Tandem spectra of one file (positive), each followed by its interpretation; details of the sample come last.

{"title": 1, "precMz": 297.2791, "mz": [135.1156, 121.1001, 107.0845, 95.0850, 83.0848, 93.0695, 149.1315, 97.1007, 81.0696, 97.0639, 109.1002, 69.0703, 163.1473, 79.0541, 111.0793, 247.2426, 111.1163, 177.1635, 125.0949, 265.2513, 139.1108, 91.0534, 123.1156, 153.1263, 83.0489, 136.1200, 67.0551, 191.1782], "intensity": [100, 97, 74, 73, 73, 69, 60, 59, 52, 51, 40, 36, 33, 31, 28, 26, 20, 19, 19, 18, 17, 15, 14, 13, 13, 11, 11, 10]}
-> Mass differences fit CH4O to 265.2513. Tentatively the lipid FA 18:1 methyl ester (C19H36O2, [M+H]+). Retention 6.8 min.

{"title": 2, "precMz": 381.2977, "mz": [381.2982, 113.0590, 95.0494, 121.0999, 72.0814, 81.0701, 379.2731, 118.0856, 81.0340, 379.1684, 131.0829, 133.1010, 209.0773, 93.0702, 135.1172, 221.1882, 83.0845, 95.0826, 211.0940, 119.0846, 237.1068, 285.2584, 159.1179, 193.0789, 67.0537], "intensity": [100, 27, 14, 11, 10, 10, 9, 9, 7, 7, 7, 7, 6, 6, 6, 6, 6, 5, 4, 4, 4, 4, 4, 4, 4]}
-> Small ions: 121.0999 C9H13+, 118.0856 C5H12NO2+, 95.0494 C6H7O+, 81.0701 C6H9+, 72.0814 C4H10N+. Retention 6.9 min.

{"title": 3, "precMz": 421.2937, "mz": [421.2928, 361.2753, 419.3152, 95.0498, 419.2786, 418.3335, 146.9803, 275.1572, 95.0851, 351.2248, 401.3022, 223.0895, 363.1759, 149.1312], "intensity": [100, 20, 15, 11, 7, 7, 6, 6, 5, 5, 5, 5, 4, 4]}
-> Small ions: 149.1312 C11H17+, 95.0851 C7H11+. Retention 7.0 min.

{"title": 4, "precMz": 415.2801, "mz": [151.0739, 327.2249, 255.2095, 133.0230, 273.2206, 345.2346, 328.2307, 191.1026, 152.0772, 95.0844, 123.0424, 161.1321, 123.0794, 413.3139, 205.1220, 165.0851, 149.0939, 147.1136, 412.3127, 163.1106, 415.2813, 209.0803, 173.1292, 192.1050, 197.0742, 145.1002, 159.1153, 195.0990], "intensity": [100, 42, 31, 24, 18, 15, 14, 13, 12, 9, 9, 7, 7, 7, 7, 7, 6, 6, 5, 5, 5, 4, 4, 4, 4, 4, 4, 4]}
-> Small ions: 161.1321 C12H17+, 95.0844 C7H11+. Tentative formulas, best first: C21H39N2O6+ (score 0.32, explains 85%). Retention 7.1 min.

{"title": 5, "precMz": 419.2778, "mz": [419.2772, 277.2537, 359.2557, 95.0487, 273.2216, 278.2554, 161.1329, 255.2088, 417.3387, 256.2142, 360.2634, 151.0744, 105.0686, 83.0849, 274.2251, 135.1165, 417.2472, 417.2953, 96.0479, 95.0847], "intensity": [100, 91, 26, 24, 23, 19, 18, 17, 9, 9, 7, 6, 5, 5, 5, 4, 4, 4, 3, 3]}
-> Mass differences fit C2H4O2 to 359.2557. Small ions: 105.0686 C8H9+, 83.0849 C6H11+. Retention 7.2 min.

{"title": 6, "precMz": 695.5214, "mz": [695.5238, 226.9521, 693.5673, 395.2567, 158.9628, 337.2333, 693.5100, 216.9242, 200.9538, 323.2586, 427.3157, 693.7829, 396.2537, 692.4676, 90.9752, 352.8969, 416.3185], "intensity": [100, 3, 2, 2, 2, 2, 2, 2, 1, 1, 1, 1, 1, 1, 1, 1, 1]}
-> Reads as inorganic or metal-containing ion. This scan alone may not settle the call. Retention 7.8 min.

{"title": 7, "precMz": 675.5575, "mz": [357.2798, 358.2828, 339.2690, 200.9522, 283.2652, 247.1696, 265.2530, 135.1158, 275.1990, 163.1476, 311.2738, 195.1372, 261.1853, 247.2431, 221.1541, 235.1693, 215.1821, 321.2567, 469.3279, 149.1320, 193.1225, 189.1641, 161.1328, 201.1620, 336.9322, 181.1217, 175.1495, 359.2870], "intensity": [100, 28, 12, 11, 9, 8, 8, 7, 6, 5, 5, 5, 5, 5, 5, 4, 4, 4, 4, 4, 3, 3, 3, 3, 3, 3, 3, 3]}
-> Small ions: 163.1476 C12H19+, 135.1158 C10H15+. Retention 8.1 min.

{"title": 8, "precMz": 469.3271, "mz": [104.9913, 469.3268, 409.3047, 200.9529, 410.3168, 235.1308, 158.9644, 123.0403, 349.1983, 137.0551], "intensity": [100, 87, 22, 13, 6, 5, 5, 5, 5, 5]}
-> Mass differences fit C2H4O2 to 409.3047. Tentative formulas, best first: C25H45N2O6+ (score 0.31, explains 67%). Retention 8.1 min.

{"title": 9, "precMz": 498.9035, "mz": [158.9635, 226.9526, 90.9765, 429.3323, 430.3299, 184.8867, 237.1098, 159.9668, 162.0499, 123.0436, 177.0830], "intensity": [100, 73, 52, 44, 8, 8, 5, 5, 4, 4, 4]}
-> Reads as salt cluster ion (C7H3O10F6Na6+). Retention 8.2 min.

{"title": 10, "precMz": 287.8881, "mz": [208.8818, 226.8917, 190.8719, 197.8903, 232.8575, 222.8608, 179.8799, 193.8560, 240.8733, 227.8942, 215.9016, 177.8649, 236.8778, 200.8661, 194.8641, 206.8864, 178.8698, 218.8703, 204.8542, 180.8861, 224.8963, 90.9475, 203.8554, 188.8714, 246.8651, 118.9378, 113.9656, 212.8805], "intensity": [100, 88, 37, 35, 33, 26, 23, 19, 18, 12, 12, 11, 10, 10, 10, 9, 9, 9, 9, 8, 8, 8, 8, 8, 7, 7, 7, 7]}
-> Reads as inorganic or metal-containing ion. Retention 8.9 min.

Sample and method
Source: Homo sapiens
Instrument: maXis
Method: positive polarity, maXis Q-TOF
Material: homogenized human fecal material
Study: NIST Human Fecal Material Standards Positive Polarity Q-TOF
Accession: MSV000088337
